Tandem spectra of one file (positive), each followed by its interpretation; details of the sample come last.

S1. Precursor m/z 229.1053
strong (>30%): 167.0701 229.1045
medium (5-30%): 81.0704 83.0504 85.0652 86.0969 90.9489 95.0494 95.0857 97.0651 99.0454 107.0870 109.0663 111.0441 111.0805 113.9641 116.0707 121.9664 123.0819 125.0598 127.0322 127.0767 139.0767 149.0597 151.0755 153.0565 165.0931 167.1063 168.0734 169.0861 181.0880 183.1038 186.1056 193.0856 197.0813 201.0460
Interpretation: Low-mass fragments fit 125.0598 C7H9O2+, 111.0805 C7H11O+, 111.0441 C6H7O2+, 95.0857 C7H11+, 86.0969 C5H12N+, 85.0652 C5H9O+. Retention time: 39 s.

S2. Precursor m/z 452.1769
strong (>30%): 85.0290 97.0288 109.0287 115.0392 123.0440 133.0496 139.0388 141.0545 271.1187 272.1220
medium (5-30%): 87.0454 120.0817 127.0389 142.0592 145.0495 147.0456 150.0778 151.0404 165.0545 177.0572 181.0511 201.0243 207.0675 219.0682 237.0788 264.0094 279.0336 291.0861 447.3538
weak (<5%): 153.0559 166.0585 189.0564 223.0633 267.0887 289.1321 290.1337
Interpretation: [M+NH4]+ of C18H26O12; a weak lead is COc1cc(OC2OC(COC3OCC(O)(CO)C3O)C(O)C(O)C2O)ccc1O or something close to it. Confidence 0.51. Retention time: 35 s.
Annotated peaks: m/z 85.0290 C4H5O2+ | m/z 97.0288 C5H5O2+ | m/z 109.0287 C6H5O2+ | m/z 115.0392 C5H7O3+ | m/z 123.0440 C7H7O2+ | m/z 127.0389 C6H7O3+ | m/z 133.0496 C5H9O4+ | m/z 139.0388 C7H7O3+ | m/z 141.0545 C7H9O3+ | m/z 145.0495 C6H9O4+ | m/z 165.0545 C9H9O3+ | m/z 201.0243 C4H9O9+ | m/z 237.0788 C15H11NO2+• | m/z 271.1187 C13H19O6+ | m/z 279.0336 C9H11O10+ | m/z 291.0861 C15H15O6+

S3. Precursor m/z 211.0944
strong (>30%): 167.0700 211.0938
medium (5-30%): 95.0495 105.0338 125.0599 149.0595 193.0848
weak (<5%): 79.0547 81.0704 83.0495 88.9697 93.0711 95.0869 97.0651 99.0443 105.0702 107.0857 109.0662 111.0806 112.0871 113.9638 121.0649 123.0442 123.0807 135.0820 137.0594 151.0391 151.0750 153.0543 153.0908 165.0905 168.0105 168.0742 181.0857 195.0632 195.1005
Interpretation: Best ion formula, uncertain: C9H16NaO4+. A better scan would help confirm this. Retention time: 38 s.

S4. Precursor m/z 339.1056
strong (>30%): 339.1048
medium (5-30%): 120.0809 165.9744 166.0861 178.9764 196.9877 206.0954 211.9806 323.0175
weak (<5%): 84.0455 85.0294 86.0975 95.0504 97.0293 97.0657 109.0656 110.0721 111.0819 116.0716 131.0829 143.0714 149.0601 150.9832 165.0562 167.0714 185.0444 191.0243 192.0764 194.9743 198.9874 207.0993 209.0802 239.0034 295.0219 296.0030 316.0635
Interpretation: Low-mass fragments fit 120.0809 C8H10N+. Retention time: 35 s.

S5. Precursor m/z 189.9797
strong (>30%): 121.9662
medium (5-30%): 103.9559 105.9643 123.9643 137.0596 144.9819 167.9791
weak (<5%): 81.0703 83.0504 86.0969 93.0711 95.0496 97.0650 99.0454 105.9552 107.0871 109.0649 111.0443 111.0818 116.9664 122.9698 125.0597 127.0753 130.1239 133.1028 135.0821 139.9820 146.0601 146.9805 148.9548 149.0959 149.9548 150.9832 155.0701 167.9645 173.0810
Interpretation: Reads as inorganic or metal-containing ion. Confidence 0.80. Retention time: 40 s.

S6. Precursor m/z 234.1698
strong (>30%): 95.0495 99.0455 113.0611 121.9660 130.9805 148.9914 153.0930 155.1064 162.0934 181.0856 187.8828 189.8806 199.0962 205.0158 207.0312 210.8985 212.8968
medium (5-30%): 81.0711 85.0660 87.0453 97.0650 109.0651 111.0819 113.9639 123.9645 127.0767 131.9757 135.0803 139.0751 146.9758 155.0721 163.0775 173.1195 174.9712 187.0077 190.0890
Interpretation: C11H24NO4+; most likely C11H20O4 as [M+NH4]+. No structure assigned. Some main peaks are unassigned, so the spectrum may be mixed. Retention time: 39 s.

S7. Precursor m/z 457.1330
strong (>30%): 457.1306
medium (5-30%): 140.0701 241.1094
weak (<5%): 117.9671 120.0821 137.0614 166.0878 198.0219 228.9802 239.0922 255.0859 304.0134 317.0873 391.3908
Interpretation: Best ion formula, uncertain: C18H26NaO12+. Another ion of the same compound would help confirm this. Retention time: 35 s.

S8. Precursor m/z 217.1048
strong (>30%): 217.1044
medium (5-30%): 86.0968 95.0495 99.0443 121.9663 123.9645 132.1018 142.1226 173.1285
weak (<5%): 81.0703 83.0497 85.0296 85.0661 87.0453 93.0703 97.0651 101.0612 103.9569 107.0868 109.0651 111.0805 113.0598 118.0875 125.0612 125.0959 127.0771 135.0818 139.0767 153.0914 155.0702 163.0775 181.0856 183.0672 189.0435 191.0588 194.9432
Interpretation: Low-mass fragments fit 93.0703 C7H9+, 86.0968 C5H12N+, 81.0703 C6H9+. Retention time: 38 s.

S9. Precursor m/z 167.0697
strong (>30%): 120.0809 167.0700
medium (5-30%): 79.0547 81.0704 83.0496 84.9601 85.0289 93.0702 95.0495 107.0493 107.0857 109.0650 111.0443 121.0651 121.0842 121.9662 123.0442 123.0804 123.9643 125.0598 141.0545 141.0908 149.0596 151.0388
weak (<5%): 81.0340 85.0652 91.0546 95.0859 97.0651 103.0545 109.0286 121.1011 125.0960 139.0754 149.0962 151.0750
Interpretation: Low-mass fragments fit 141.0545 C7H9O3+, 125.0598 C7H9O2+, 123.0442 C7H7O2+, 121.0651 C8H9O+, 111.0443 C6H7O2+, 109.0650 C7H9O+, 107.0857 C8H11+, 107.0493 C7H7O+, 95.0495 C6H7O+, 93.0702 C7H9+, 85.0289 C4H5O2+, 83.0496 C5H7O+, 81.0704 C6H9+, 79.0547 C6H7+. Retention time: 39 s.

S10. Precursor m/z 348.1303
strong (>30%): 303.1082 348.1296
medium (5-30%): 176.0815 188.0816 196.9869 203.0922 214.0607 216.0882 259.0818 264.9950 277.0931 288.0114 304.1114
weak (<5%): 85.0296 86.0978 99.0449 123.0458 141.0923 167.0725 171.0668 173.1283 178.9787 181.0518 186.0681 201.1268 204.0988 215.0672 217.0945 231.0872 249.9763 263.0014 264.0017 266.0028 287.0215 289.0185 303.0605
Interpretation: [M+H]+ of C15H17N5O5; probably Kinetin Riboside, OCC1OC(n2cnc3c(NCc4ccco4)ncnc32)C(O)C1O or a near isomer. Confidence 0.89. Retention time: 33 s.
Annotated peaks: m/z 176.0815 C9H10N3O+ | m/z 188.0816 C10H10N3O+ | m/z 214.0607 C11H8N3O2+ | m/z 215.0672 C8H11N2O5+ | m/z 216.0882 C10H10N5O+ | m/z 231.0872 C11H11N4O2+ | m/z 259.0818 C12H11N4O3+ | m/z 277.0931 C12H13N4O4+ | m/z 303.1082 C14H15N4O4+ | m/z 348.1296 precursor
Ranked candidates for C15H17N5O5 [M+H]+: 0.47 Kinetin Riboside, OCC1OC(n2cnc3c(NCc4ccco4)ncnc32)C(O)C1O | 0.06 CC#Cc1nc(N)c2c(C(N)=O)cn(C3OC(CO)C(O)C3O)c2n1 | 0.47 something else

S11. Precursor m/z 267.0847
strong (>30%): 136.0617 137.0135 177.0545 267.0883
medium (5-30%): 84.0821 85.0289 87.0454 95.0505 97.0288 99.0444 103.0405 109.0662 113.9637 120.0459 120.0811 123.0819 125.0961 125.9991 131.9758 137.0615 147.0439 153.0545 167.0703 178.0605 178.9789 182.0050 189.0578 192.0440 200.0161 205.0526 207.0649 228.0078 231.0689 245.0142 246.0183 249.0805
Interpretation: Losses from the precursor: C2H4O2 to 207.0649. Low-mass fragments fit 153.0545 C8H9O3+, 136.0617 C5H6N5+, 120.0811 C8H10N+, 99.0444 C5H7O2+, 97.0288 C5H5O2+, 85.0289 C4H5O2+. Retention time: 34 s.

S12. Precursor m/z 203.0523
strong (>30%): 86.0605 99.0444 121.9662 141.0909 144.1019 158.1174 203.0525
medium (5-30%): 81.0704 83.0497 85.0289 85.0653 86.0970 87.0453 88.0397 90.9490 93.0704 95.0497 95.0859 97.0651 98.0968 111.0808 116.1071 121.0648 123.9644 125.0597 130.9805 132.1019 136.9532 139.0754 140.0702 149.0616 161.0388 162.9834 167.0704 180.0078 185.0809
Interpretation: No confident match or formula. Retention time: 33 s.

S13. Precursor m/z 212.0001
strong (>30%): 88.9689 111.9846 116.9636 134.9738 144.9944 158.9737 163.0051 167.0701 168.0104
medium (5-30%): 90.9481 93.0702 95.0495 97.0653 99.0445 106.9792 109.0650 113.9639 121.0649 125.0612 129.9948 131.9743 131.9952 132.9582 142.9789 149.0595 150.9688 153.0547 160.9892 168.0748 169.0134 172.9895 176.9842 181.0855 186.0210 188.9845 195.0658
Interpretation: Probably not a sample metabolite as such: iron adduct ion, FeC7H10NO3+. Confidence 0.93. Retention time: 33 s.

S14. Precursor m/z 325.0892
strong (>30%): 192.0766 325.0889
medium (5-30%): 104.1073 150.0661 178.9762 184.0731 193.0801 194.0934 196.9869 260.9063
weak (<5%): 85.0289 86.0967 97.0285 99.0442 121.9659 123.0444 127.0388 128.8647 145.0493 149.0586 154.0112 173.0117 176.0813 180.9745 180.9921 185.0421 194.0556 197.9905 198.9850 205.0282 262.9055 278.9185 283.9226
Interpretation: Best ion formula, uncertain: C13H18NaO8+. Confidence 0.85. Retention time: 33 s.
Annotated peaks: m/z 85.0289 C4H5O2+ | m/z 184.0731 C9H12O4+• | m/z 198.9850 C5H4NaO7+ | m/z 325.0889 precursor

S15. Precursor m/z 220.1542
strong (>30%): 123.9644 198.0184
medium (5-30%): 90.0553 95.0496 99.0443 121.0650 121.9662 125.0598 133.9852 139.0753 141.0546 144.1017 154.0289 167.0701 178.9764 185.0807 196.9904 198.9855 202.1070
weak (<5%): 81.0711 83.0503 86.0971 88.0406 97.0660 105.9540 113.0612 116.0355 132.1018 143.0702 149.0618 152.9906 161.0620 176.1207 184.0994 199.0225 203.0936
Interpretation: Best ion formula, uncertain: C10H22NO4+. A better scan would help confirm this. Some main peaks are unassigned, so the spectrum may be mixed. Retention time: 34 s.

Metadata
Listed for the study as a whole: Homo sapiens, environmental samples
Acquired on: Orbitrap (Q-Exactive)
Study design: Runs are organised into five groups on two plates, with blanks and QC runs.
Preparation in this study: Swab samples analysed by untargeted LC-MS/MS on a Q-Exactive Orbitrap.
Run details: material: swab
